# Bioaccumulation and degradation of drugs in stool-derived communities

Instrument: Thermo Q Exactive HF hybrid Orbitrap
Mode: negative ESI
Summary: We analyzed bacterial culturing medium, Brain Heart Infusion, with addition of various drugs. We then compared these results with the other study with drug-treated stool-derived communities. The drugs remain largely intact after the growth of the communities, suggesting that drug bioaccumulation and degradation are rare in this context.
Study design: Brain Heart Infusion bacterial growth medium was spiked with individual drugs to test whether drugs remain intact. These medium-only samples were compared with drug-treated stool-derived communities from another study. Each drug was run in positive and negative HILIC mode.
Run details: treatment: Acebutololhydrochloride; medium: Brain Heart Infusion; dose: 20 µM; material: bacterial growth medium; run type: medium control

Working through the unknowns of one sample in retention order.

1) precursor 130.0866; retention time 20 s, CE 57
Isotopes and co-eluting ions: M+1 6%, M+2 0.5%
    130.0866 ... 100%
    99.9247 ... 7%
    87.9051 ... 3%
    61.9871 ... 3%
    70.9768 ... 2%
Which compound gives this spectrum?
Best ion formula, uncertain: C6H12NO2-.

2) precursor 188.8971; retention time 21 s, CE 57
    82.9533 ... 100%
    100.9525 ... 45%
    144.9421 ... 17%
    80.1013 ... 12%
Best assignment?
Reads as inorganic or metal-containing ion. Estimated probability 0.80. The spectrum may be mixed.

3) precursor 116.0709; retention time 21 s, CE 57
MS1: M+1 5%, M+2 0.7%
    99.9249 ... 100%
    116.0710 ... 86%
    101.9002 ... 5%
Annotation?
The ion is C5H10NO2-. This scan alone may not settle the call.
